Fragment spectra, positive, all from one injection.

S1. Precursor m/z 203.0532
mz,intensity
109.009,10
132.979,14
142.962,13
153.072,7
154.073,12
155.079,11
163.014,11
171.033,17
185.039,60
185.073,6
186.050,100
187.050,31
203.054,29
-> The ion is C12H11OS+. A better scan would help confirm this. RT 248 s.

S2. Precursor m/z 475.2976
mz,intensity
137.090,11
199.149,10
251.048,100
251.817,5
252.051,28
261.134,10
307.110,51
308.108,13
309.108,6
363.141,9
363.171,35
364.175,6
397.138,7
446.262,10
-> C28H44O4P+; most likely C28H43O4P as [M+H]+. No structure assigned. RT 433 s.

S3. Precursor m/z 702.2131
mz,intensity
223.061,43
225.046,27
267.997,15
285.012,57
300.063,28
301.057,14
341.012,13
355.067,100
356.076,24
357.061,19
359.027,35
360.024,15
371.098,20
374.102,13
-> Reads as siloxane background ion. Estimated probability 0.95. RT 523 s.

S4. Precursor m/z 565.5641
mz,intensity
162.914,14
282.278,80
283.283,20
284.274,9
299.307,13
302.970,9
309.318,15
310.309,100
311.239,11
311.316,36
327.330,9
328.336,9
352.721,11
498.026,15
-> Candidate ion formulas, none certain: C36H73N2O2+, score 0.21. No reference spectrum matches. RT 523 s.

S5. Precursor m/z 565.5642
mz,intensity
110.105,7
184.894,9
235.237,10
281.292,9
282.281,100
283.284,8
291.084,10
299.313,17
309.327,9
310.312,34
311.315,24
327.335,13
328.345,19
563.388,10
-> Best ion formula, uncertain: C36H73N2O2+. This spectrum alone may not be enough to confirm it. Estimated probability 0.73. RT 525 s.
Peak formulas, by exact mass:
- 282.281 = C18H36NO+
- 309.327 = C20H41N2+
- 310.312 = C20H40NO+
- 327.335 = C20H43N2O+
Structure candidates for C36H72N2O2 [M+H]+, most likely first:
- N-[2-(hexadecanoylamino)ethyl]octadecanamide, CCCCCCCCCCCCCCCCCC(=O)NCCNC(=O)CCCCCCCCCCCCCCC, p=0.10
- CCCCCCCCCCCCCCCC(=O)NCCN(CC)C(=O)CCCCCCCCCCCCCCC (in silico), p=0.04
- not listed, p=0.86

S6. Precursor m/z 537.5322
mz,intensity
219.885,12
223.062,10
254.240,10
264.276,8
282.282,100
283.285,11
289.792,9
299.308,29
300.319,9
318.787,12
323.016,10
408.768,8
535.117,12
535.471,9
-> Best ion formula, uncertain: C34H69N2O2+. Some main peaks are unassigned, so the spectrum may be mixed. RT 529 s.

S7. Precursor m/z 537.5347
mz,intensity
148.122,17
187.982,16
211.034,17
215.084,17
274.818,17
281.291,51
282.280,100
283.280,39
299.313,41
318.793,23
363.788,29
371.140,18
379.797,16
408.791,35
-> Best ion formula, uncertain: C34H69N2O2+. Some main peaks are unassigned, so the spectrum may be mixed. RT 531 s.

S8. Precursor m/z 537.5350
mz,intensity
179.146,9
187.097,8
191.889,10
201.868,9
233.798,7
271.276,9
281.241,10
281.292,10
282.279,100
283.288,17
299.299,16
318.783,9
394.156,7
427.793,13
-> C34H69N2O2+; most likely C34H68N2O2 as [M+H]+. No structure assigned. Estimated probability 0.81. RT 532 s.
Peak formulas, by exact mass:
- 271.276 = C16H35N2O+
- 282.279 = C18H36NO+
Structure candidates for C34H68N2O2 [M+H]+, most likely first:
- N-[2-(hexadecanoylamino)ethyl]hexadecanamide, CCCCCCCCCCCCCCCC(=O)NCCNC(=O)CCCCCCCCCCCCCCC, p=0.21
- 2-hexyl-N-[2-(2-hexyldecanoylamino)ethyl]decanamide, CCCCCCCCC(CCCCCC)C(=O)NCCNC(=O)C(CCCCCC)CCCCCCCC, p=0.04
- not listed, p=0.75

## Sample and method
Study organism: Trachymyrmex septentrionalis
Mass spectrometer: maXis
Sample metadata: method: reverse phase C18, ESI positive, maXis Q-TOF
Data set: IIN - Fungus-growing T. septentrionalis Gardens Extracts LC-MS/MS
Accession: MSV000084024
